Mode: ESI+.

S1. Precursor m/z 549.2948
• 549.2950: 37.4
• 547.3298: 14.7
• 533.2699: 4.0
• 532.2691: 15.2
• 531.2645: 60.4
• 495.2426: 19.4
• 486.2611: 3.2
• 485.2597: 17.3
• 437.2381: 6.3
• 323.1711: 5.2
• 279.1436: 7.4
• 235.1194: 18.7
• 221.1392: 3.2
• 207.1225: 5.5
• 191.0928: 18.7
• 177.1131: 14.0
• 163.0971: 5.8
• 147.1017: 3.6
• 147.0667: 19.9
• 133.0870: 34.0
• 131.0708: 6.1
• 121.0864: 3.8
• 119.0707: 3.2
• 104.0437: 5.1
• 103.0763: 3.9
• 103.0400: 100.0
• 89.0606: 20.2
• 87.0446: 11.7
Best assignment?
By mass alone: 131.0708 C6H11O3+, 87.0446 C4H7O2+. Formula: undetermined. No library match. Retention 171 s.

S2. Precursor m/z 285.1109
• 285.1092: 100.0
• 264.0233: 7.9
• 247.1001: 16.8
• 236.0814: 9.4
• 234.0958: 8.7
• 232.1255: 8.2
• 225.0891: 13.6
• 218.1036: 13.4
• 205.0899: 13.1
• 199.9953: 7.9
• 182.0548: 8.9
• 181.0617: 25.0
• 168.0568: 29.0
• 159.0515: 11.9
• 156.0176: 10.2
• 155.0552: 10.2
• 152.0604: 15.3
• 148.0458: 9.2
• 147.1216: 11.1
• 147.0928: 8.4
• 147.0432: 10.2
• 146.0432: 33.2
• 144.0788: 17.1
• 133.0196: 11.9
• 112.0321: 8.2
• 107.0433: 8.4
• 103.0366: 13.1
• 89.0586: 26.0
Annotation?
Tentative composition C15H18NaO4+. This scan alone may not settle the call. Retention 172 s.

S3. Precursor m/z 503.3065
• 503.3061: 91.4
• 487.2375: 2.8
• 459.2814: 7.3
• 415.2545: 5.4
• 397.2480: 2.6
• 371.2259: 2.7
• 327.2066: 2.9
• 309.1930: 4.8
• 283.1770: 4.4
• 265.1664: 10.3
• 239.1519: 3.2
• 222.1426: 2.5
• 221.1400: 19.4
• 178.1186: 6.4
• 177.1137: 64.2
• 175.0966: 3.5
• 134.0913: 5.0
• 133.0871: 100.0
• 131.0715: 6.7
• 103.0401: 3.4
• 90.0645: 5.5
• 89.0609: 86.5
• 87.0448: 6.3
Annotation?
The ion is C22H47O12+. This scan alone may not settle the call. Retention 169 s.

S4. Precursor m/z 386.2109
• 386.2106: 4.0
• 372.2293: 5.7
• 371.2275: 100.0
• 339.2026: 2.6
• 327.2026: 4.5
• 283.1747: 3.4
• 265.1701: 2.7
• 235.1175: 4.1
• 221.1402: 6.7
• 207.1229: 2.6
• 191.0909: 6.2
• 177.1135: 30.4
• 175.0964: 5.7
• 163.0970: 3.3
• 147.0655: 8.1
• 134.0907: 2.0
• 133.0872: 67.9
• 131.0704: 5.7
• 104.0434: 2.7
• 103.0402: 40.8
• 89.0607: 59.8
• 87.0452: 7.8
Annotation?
Likely magnesium adduct ion: MgC13H34N2O9+. This scan alone may not settle the call. Estimated probability 0.73. Retention 151 s.

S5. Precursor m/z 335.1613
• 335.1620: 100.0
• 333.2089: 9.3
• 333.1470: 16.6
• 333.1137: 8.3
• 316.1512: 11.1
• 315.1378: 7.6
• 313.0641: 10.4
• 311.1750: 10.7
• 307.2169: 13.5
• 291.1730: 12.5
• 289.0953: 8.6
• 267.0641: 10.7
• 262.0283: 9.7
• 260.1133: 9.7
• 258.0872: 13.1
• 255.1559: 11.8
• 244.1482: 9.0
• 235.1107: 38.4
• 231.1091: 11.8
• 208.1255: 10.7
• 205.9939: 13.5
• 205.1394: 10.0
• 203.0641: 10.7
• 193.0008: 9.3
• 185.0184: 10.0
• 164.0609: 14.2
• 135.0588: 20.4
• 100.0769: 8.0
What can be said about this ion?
Tentative composition C20H24NaO3+. Retention 148 s.

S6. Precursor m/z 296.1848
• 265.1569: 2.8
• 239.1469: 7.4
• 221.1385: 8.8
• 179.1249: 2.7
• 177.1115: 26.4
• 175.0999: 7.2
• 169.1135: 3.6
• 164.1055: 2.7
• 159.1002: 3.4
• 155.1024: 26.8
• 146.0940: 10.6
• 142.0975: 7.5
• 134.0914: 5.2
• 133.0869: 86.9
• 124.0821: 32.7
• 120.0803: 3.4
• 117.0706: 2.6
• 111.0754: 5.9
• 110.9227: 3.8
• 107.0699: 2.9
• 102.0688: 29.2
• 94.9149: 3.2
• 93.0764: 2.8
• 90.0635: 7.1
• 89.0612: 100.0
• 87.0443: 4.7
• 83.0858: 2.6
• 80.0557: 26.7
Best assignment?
Tentative composition C16H26NO4+. This scan alone may not settle the call. Some main peaks are unassigned, so the spectrum may be mixed. Retention 177 s.

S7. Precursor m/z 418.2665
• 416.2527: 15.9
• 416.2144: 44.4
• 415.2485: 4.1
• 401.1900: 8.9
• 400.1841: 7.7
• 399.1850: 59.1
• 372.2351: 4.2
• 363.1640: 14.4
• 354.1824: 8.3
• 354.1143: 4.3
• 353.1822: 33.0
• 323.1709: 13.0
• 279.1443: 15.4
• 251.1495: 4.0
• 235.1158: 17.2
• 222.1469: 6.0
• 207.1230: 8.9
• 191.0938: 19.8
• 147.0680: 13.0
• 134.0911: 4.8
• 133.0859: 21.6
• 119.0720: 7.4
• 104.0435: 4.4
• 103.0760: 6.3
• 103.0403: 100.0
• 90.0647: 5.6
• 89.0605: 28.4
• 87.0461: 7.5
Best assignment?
By mass alone: 103.0760 C5H11O2+, 89.0605 C4H9O2+. Commonly read as 89.0605 (polyethylene glycol unit), though other structures fit. Formula: undetermined. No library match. Retention 155 s.

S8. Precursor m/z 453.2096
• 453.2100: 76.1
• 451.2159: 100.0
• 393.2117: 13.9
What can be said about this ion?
Tentative composition C18H38KO10+. This ion alone may not settle the call. Retention 156 s.

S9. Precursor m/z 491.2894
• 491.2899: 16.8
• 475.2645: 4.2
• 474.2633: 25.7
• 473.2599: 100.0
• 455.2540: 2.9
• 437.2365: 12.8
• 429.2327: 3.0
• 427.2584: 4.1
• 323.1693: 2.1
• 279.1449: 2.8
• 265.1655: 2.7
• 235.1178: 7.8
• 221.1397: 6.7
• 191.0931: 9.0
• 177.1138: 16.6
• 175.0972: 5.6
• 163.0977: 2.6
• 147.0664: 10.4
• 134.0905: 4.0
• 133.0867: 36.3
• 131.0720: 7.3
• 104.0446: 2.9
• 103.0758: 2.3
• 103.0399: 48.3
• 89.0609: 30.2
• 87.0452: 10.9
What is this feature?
Tentative composition C28H44O5P+. The call may need more than this one scan. Retention 163 s.

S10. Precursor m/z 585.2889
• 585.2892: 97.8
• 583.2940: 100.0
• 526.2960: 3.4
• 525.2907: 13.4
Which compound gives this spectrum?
Tentative composition C24H50KO13+. This scan alone may not settle the call. Retention 173 s.

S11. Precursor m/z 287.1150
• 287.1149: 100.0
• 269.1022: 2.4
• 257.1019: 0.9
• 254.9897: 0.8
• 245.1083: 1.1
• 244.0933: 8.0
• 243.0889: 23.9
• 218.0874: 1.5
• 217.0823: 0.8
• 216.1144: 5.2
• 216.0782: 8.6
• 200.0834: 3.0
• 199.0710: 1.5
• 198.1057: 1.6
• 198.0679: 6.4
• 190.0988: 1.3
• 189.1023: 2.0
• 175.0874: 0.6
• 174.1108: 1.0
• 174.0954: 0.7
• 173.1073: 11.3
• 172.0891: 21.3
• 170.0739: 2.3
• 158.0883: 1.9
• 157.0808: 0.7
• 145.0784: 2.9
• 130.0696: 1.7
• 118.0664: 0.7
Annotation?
Tentative composition C14H15N4O3+. This scan alone may not settle the call. Retention 158 s.

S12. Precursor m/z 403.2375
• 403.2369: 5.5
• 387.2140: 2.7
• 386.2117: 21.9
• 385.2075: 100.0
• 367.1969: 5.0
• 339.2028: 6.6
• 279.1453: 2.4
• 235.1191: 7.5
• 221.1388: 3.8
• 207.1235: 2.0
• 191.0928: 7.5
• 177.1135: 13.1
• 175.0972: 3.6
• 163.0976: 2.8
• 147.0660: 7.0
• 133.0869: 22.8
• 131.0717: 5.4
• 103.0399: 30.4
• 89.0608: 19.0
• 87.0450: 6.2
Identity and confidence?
Likely magnesium adduct ion: MgC14H36N4O6Na+. Estimated probability 0.73. Retention 151 s.

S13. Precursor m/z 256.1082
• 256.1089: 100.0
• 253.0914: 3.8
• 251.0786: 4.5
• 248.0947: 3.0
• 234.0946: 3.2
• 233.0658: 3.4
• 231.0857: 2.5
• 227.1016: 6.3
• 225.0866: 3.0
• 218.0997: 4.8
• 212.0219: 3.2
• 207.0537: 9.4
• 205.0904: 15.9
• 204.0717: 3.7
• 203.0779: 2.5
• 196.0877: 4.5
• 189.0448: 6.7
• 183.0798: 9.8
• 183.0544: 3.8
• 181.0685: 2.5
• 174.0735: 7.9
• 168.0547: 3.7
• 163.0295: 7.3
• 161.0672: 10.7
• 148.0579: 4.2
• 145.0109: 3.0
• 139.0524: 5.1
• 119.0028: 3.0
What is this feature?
Precursor loses C2H4O2 to 196.0877. Formula: undetermined. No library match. Retention 164 s.

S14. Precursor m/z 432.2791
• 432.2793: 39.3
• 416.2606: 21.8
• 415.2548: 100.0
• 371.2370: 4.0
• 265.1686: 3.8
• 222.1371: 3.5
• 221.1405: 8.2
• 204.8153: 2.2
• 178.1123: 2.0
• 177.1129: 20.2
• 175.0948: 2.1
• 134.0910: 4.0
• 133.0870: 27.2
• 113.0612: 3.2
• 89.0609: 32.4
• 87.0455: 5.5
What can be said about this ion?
Tentatively Nonaethylene glycol, OCCOCCOCCOCCOCCOCCOCCOCCOCCO (C18H38O10, [M+NH4]+). This ion alone may not settle the call. Estimated probability 0.53. Retention 155 s.
Peaks: 415.2548 = C18H39O10+ loss of NH3; 432.2793 = C18H42NO10+ precursor

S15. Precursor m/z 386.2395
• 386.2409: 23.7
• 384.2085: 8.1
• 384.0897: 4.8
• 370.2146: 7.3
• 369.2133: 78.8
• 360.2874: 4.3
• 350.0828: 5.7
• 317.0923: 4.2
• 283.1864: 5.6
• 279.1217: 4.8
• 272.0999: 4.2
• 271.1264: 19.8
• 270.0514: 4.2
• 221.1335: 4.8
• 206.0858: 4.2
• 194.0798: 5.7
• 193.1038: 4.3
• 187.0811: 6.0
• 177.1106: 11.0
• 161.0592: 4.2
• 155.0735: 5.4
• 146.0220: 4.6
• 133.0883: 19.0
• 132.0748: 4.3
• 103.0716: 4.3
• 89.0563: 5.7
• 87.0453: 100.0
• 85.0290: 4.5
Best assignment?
C16H36NO9+; most likely C16H32O9 as [M+NH4]+. No structure assigned. This scan alone may not settle the call. Estimated probability 0.90. Retention 168 s.
Peaks: 85.0290 = C4H5O2+; 161.0592 = C10H9O2+; 194.0798 = C10H12NO3+ loss of C6H24O6; 369.2133 = C16H33O9+ loss of NH3; 386.2409 = C16H36NO9+ precursor

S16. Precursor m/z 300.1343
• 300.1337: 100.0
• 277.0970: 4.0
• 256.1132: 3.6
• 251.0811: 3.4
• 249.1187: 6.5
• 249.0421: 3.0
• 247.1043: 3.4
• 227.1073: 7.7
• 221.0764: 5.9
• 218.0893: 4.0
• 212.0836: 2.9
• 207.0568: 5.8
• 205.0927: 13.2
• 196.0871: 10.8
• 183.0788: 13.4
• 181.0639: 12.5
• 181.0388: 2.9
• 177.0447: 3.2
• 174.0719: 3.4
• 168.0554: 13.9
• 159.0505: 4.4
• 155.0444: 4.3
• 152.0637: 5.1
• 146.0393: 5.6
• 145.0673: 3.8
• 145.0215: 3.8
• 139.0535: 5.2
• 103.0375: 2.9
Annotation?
Tentative composition C16H18N3O3+. Retention 175 s.

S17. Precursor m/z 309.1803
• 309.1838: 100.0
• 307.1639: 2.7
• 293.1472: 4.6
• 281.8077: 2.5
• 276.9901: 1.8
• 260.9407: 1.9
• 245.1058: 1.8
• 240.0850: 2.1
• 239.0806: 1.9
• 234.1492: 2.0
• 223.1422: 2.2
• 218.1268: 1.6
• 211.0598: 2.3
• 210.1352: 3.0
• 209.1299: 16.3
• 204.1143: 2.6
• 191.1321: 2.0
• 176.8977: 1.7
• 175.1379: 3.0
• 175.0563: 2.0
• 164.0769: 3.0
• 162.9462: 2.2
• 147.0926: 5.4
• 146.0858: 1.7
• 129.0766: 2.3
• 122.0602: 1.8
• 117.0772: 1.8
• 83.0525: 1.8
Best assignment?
Precursor loses C2H5NO2 to 234.1492. By mass alone: 122.0602 C7H8NO+. Formula: undetermined. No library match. Retention 147 s.

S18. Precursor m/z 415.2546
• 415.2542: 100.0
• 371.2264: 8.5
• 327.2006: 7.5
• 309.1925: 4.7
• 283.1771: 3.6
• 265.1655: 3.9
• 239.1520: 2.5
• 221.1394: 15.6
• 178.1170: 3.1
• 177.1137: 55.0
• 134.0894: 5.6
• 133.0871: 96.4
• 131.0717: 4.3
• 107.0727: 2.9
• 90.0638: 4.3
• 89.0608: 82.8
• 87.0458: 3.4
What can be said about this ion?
The ion is C18H39O10+. This scan alone may not settle the call. Retention 158 s.

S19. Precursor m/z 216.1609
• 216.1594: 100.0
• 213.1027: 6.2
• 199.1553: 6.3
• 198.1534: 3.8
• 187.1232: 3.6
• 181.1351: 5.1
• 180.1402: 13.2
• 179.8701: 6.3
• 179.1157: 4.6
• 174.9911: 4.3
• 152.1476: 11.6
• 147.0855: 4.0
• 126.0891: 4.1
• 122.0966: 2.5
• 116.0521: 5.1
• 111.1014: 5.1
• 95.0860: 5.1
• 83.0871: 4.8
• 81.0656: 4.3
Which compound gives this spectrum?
The ion is C11H22NO3+. This scan alone may not settle the call. Retention 162 s.

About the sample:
Organism: Homo sapiens
Acquired on: maXis
Study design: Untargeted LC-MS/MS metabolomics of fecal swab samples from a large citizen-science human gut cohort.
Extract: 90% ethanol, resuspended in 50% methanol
Material: feces
Project: AmericanGut3K dataset
MassIVE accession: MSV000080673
